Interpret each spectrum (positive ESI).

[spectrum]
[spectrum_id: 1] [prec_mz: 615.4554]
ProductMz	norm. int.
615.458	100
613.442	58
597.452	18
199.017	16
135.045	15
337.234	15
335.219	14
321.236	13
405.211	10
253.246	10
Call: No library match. No confident formula. Retention time: 719 s.

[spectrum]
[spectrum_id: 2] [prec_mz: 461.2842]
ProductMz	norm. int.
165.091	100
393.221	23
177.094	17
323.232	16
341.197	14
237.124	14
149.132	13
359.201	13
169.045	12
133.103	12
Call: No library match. No confident formula. Fragments with one fitting formula: 149.132 C11H17+. Retention time: 721 s.

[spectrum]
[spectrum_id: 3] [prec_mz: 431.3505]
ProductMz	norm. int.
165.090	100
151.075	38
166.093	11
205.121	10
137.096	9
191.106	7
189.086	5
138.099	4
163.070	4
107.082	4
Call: Best ion formula, uncertain: C28H47O3+. Retention time: 727 s.
Peak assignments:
  205.121: C13H17O2+
  191.106: C12H15O2+
  165.090: C10H13O2+
  151.075: C9H11O2+
  137.096: C9H13O+

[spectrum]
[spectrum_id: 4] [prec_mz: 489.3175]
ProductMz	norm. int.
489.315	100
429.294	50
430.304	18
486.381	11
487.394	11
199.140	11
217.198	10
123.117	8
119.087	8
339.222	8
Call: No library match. No confident formula. Fragments with one fitting formula: 123.117 C9H15+. Retention time: 744 s.

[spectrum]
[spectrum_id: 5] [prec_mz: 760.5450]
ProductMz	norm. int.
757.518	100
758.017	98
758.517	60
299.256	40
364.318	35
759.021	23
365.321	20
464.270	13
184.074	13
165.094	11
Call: Best ion formula, uncertain: C41H79NO9P+. Retention time: 748 s.

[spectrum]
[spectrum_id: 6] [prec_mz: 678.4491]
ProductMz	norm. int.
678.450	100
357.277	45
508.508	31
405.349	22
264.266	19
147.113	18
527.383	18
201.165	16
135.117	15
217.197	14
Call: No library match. No confident formula. Fragments with one fitting formula: 135.117 C10H15+. Retention time: 766 s.

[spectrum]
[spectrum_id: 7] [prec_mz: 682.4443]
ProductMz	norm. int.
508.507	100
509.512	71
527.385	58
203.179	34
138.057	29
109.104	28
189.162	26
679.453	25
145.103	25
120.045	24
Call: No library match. No confident formula. Retention time: 768 s.

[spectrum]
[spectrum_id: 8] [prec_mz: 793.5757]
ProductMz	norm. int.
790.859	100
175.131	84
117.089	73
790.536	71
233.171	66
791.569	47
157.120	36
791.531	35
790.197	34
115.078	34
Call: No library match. No confident formula. Retention time: 772 s.

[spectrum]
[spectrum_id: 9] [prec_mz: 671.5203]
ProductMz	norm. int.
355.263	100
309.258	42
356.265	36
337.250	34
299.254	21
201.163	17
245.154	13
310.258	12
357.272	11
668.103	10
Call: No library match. No confident formula. Retention time: 776 s.

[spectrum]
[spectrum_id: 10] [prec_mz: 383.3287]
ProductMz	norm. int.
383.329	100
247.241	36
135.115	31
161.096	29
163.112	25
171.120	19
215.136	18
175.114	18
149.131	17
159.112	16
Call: The ion is C27H43O+. Retention time: 777 s.

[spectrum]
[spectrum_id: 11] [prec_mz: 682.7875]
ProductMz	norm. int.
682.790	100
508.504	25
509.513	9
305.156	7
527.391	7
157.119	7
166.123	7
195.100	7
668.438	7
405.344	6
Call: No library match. No confident formula. Fragments with one fitting formula: 166.123 C10H16NO+. Retention time: 779 s.

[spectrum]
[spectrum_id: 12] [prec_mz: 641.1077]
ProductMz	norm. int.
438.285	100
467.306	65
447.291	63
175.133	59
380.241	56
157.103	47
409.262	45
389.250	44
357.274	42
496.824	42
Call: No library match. No confident formula. Retention time: 823 s.

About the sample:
Organism: Homo sapiens
MS platform: maXis
Preparation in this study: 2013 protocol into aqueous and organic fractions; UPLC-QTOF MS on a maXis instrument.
Sample metadata: method: aqueous extract, maXis; material: gastrointestinal mucosal biopsy or stool
Project: Human dataset
